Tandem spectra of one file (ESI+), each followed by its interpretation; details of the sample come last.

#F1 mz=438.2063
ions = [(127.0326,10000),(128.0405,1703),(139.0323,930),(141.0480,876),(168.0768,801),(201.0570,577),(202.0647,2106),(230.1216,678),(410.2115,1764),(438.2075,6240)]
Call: Precursor loses CO to 410.2115. Small ions: 168.0768 C7H10N3O2+. Ranked ion formulas (unconfirmed): C21H32N3O5S+, score 0.47. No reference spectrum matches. Observed at 8.7 min.

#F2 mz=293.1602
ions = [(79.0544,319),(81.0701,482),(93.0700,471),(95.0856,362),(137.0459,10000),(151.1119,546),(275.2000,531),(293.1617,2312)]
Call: Ranked ion formulas (unconfirmed): C14H21N4O3+, score 0.55. The first would be C14H20N4O3 as [M+H]+. Under C14H21N4O3+: main product ions: 151.1119 C10H15O+, 137.0459 C5H5N4O+, 93.0700 C7H9+, 81.0701 C6H9+. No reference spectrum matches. Observed at 9.0 min.

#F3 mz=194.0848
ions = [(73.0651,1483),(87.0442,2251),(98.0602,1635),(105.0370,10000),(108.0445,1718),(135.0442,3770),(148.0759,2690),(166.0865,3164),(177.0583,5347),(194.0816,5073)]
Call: Precursor loses NH3 to 177.0583. Small ions: 87.0442 C4H7O2+, 73.0651 C4H9O+. No confident formula. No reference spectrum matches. Observed at 1.9 min.

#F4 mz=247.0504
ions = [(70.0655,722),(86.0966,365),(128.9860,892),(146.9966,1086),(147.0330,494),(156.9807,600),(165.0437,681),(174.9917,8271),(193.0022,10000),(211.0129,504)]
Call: Likely metal adduct ion. Observed at 2.4 min.

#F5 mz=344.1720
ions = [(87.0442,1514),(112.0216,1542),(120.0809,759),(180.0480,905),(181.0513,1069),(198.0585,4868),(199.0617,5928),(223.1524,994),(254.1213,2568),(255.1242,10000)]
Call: Best ion formula, uncertain: C17H22N5O3+. Observed at 9.0 min.
Annotated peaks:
  255.1242 C14H15N4O+ (C3H7NO2 lost)
  199.0617 C10H7N4O+
  120.0809 C8H10N+
  87.0442 C4H7O2+

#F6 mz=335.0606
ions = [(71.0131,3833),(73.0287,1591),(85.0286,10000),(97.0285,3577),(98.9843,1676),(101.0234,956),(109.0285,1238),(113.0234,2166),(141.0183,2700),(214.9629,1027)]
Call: Best ion formula, uncertain: C12H15O11+. Observed at 4.1 min.
Annotated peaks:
  141.0183 C6H5O4+
  113.0234 C5H5O3+
  109.0285 C6H5O2+
  101.0234 C4H5O3+
  97.0285 C5H5O2+
  85.0286 C4H5O2+
  73.0287 C3H5O2+
  71.0131 C3H3O2+

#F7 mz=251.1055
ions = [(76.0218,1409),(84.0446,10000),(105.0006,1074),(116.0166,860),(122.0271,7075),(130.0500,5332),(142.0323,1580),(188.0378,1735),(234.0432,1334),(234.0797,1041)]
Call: Precursor loses NH3 to 234.0797. Ranked ion formulas (unconfirmed): C9H19N2O4S+, score 0.87. The first would be C9H18N2O4S as [M+H]+. Under C9H19N2O4S+: fragment formulas: 234.0797 C9H16NO4S+, 188.0378 C7H10NO3S+, 142.0323 C6H8NOS+, 130.0500 C5H8NO3+, 122.0271 C3H8NO2S+, 116.0166 C4H6NOS+, 105.0006 C3H5O2S+, 84.0446 C4H6NO+, 76.0218 C2H6NS+. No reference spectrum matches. Observed at 2.3 min.

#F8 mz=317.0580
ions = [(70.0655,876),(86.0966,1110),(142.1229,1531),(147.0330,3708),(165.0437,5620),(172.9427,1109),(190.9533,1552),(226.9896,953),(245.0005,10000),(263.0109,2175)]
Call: Likely metal adduct ion. Observed at 2.1 min.

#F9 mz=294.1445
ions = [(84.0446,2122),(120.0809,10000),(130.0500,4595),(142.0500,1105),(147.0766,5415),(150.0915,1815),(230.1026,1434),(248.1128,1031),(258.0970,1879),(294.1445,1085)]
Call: Likely Phe-Gln, NC(=O)CCC(NC(=O)C(N)Cc1ccccc1)C(=O)O or a close isomer (C14H19N3O4, [M+H]+). Class: Carboxylic acids and derivatives. Observed at 3.0 min.
Annotated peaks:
  294.1445 C14H20N3O4+ precursor
  150.0915 C9H12NO+
  147.0766 C5H11N2O3+
  142.0500 C6H8NO3+
  130.0500 C5H8NO3+
  120.0809 C8H10N+
  84.0446 C4H6NO+
Ranked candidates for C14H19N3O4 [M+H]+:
  88% Phe-Gln, NC(=O)CCC(NC(=O)C(N)Cc1ccccc1)C(=O)O
  12% none of these

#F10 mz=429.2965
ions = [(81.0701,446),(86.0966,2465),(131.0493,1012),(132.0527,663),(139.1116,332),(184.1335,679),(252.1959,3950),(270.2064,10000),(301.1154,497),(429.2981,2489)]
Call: Best ion formula, uncertain: C22H41N2O6+. Observed at 8.8 min.
Annotated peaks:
  429.2981 C22H41N2O6+ precursor
  270.2064 C15H28NO3+
  252.1959 C15H26NO2+
  184.1335 C10H18NO2+
  131.0493 C9H7O+
  86.0966 C5H12N+
  81.0701 C6H9+

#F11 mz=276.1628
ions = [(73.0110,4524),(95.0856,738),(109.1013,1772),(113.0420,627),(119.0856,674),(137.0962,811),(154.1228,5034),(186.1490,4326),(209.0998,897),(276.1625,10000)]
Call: Best ion formula, uncertain: C13H26NO3S+. Observed at 8.4 min.
Annotated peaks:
  276.1625 C13H26NO3S+ precursor
  209.0998 C12H17OS+ (CH9NO2 lost)
  186.1490 C10H20NO2+ (C3H6OS lost)
  154.1228 C9H16NO+
  137.0962 C9H13O+
  119.0856 C9H11+
  113.0420 C6H9S+
  109.1013 C8H13+
  95.0856 C7H11+
  73.0110 C3H5S+
Ranked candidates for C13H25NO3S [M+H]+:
  14% CC(C)(C)S(=O)(=O)CCC(=O)CC1(CN)CCC1
  3% CC(C)(C)S(=O)(=O)CCC(=O)C1CCCC1CN
  83% none of these

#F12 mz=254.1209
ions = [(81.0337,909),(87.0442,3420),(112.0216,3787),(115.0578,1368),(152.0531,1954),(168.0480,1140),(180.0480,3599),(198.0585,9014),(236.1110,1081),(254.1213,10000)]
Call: Ion C13H20NO2S+, likely [M+H]+ of C13H19NO2S; structure open. Observed at 9.0 min.
Annotated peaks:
  254.1213 C13H20NO2S+ precursor
  236.1110 C13H18NOS+ (H2O lost)
  198.0585 C9H12NO2S+ (C4H8 lost)
  180.0480 C9H10NOS+ (C4H10O lost)
  168.0480 C8H10NOS+ (C5H10O lost)
  152.0531 C8H10NS+
  115.0578 C6H11S+
  112.0216 C5H6NS+
  87.0442 C4H7O2+
  81.0337 C5H5O+

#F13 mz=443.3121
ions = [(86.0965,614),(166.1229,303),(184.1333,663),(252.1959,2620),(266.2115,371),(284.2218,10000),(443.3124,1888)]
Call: Ion C23H43N2O6+, likely [M+H]+ of C23H42N2O6; structure open. Observed at 9.1 min.
Annotated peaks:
  443.3124 C23H43N2O6+ precursor
  284.2218 C16H30NO3+
  252.1959 C15H26NO2+
  184.1333 C10H18NO2+
  86.0965 C5H12N+

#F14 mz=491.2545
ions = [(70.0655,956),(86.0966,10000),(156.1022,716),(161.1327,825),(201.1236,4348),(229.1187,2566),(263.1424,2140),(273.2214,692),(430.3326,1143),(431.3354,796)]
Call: Best ion formula, uncertain: C21H39N4O7S+. Observed at 8.3 min.
Annotated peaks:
  273.2214 C19H29O+
  229.1187 C10H17N2O4+
  201.1236 C9H17N2O3+
  161.1327 C12H17+
  156.1022 C8H14NO2+
  86.0966 C5H12N+
  70.0655 C4H8N+

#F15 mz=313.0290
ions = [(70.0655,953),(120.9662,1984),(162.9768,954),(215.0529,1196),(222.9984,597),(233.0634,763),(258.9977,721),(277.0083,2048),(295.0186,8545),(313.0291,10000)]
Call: Precursor loses H2O to 295.0186, 2 H2O to 277.0083, H3PO4 to 215.0529. Small ions: 70.0655 C4H8N+. No confident formula. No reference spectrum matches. Observed at 4.1 min.

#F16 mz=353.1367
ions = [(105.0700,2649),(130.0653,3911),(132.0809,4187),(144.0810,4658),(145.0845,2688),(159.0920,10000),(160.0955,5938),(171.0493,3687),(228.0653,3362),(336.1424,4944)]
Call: Small ions: 159.0920 C10H11N2+, 144.0810 C10H10N+, 132.0809 C9H10N+, 130.0653 C9H8N+, 105.0700 C8H9+. No confident formula. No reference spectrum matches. Observed at 8.3 min.

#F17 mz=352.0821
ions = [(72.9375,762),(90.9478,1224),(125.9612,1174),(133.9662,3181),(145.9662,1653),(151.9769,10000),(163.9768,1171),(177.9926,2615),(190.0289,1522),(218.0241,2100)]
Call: Likely iron adduct ion: FeC12H24O8+. Observed at 2.2 min.

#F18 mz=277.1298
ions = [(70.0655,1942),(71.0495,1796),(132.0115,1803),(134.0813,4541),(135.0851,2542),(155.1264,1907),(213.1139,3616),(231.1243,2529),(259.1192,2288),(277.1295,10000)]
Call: Best ion formula, uncertain: C12H22NO4S+. What was isolated is the M+1 isotope of that ion. Observed at 8.5 min.

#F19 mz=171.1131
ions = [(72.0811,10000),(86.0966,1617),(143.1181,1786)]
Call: Composition C8H15N2O2+; not identified further. This scan alone may not settle the call. Observed at 7.8 min.
Annotated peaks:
  143.1181 C7H15N2O+ (CO lost)
  86.0966 C5H12N+ (C3H3NO2 lost)
  72.0811 C4H10N+ (C4H5NO2 lost)

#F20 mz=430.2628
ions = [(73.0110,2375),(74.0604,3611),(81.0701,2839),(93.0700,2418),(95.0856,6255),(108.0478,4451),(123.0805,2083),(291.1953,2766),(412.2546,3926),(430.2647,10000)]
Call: Small ions: 123.0805 C8H11O+, 95.0856 C7H11+, 93.0700 C7H9+, 81.0701 C6H9+, 74.0604 C3H8NO+. No confident formula. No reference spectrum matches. Observed at 9.3 min.

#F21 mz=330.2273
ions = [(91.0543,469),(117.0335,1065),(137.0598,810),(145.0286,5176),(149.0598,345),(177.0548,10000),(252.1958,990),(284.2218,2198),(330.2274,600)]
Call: Ion C17H32NO5+, likely [M+H]+ of C17H31NO5; structure open. Observed at 9.1 min.
Annotated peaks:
  330.2274 C17H32NO5+ precursor
  284.2218 C16H30NO3+ (CH2O2 lost)
  252.1958 C15H26NO2+ (C2H6O3 lost)
  177.0548 C10H9O3+
  145.0286 C9H5O2+
  137.0598 C8H9O2+
  117.0335 C8H5O+
  91.0543 C7H7+
Ranked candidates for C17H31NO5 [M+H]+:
  11% CC(C)CC(NC(=O)CCCCCCCCCC(=O)O)C(=O)O (in silico)
  89% none of these

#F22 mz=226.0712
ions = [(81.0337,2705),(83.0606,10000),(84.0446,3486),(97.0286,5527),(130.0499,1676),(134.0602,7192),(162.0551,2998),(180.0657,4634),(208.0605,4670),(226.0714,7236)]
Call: Composition C10H12NO5+; not identified further. Observed at 1.5 min.
Annotated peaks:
  226.0714 C10H12NO5+ precursor
  208.0605 C10H10NO4+ (H2O lost)
  180.0657 C9H10NO3+ (CH2O2 lost)
  162.0551 C9H8NO2+ (CH2O2 + H2O lost)
  134.0602 C8H8NO+ (C2H4O4 lost)
  130.0499 C5H8NO3+ (C5H4O2 lost)
  97.0286 C5H5O2+
  84.0446 C4H6NO+
  81.0337 C5H5O+

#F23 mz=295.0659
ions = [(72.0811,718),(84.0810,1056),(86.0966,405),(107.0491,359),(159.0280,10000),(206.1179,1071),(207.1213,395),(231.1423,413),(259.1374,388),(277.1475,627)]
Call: Small ions: 84.0810 C5H10N+, 72.0811 C4H10N+. No confident formula. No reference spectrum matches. Observed at 1.9 min.

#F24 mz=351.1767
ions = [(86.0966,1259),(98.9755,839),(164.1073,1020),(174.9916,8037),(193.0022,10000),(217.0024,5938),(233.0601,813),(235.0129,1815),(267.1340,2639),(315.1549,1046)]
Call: Composition C14H27N2O8+; not identified further. This scan alone may not settle the call. Observed at 2.4 min.

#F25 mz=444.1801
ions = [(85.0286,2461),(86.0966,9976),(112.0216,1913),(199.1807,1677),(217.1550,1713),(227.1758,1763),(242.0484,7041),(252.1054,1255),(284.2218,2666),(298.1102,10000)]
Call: Best ion formula, uncertain: C19H30N3O7S+. Observed at 8.5 min.
Annotated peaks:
  298.1102 C14H20NO4S+
  284.2218 C16H30NO3+
  252.1054 C13H18NO2S+
  242.0484 C10H12NO4S+
  227.1758 C12H23N2O2+
  217.1550 C10H21N2O3+
  199.1807 C11H23N2O+
  112.0216 C5H6NS+
  86.0966 C5H12N+
  85.0286 C4H5O2+

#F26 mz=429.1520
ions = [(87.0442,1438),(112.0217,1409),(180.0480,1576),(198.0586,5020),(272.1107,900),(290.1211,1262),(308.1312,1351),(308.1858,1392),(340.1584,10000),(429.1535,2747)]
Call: Best ion formula, uncertain: C19H29N2O5S2+. Observed at 9.2 min.
Annotated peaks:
  429.1535 C19H29N2O5S2+ precursor
  340.1584 C17H26NO4S+ (C2H3NOS lost)
  308.1858 C17H26NO4+
  308.1312 C16H22NO3S+
  290.1211 C16H20NO2S+
  272.1107 C16H18NOS+
  198.0586 C9H12NO2S+
  180.0480 C9H10NOS+
  112.0217 C5H6NS+
  87.0442 C4H7O2+

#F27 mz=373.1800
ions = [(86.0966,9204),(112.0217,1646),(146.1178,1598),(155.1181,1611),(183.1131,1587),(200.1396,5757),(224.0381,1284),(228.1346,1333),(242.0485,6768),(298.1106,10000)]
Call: Small ions: 155.1181 C8H15N2O+, 146.1178 C7H16NO2+, 86.0966 C5H12N+. No confident formula. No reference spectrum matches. Observed at 8.3 min.

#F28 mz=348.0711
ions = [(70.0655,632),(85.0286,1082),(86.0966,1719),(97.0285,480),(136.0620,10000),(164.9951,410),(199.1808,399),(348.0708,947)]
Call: Likely adenosine 5'-monophosphate, Nc1ncnc2c1ncn2C1OC(COP(=O)(O)O)C(O)C1O (C10H14N5O7P, [M+H]+). Observed at 7.9 min.
Annotated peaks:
  348.0708 C10H15N5O7P+ precursor
  164.9951 C4H6O5P+
  136.0620 C5H6N5+ protonated adenine
  97.0285 C5H5O2+
  86.0966 C5H12N+
  85.0286 C4H5O2+
  70.0655 C4H8N+
Ranked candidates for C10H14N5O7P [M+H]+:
  75% adenosine 5'-monophosphate, Nc1ncnc2c1ncn2C1OC(COP(=O)(O)O)C(O)C1O
  5% 2'-Adenylic acid, Nc1ncnc2c1ncn2C1OC(CO)C(O)C1OP(=O)(O)O
  4% 3'-AMP, Nc1ncnc2c1ncn2C1OC(CO)C(OP(=O)(O)O)C1O
  3% 7-(5-O-phosphono-ribofuranosyl)-7H-purin-2-amine, N=c1nc2ncn(C3OC(COP(=O)(O)O)C(O)C3O)c2c[nH]1
  13% none of these

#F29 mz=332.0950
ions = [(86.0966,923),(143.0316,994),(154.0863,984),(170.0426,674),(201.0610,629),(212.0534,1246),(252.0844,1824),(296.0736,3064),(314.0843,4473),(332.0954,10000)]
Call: [M+Na]+ of C11H19NO9; a weak lead is O=CC(NC(CCC(=O)O)C(=O)O)C(O)C(O)C(O)CO or something close to it. Observed at 1.4 min.
Annotated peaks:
  332.0954 C11H19NNaO9+ precursor
  314.0843 C11H17NNaO8+ (H2O lost)
  252.0844 C10H15NNaO5+ (CH4O4 lost)
  212.0534 C7H11NNaO5+
  201.0610 C5H13O8+
  170.0426 C5H9NNaO4+
  154.0863 C8H12NO2+
  143.0316 C4H8NaO4+
  86.0966 C5H12N+
Ranked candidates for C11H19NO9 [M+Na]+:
  19% O=CC(NC(CCC(=O)O)C(=O)O)C(O)C(O)C(O)CO
  7% 4-amino-6,8,9,10,11-pentahydroxy-5,7-dioxoundecanoic acid, NC(CCC(=O)O)C(=O)C(O)C(=O)C(O)C(O)C(O)CO
  6% O=CCNC(C(O)CC(=O)C(=O)O)C(O)C(O)C(O)CO
  68% none of these

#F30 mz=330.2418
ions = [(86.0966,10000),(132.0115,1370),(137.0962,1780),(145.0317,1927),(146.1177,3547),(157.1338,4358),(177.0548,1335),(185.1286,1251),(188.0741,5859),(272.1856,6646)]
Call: Small ions: 146.1177 C7H16NO2+, 137.0962 C9H13O+, 86.0966 C5H12N+. No confident formula. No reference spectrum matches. Observed at 8.4 min.

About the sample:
Source: Solanum lycopersicum
Instrument: Q Exactive
Extract: methanol-water (1:1)
Method: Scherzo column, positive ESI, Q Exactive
Material: Placenta
Data set: Tomato Endophyte Positive Mode
Keywords: Tomato, Endophyte
Accession: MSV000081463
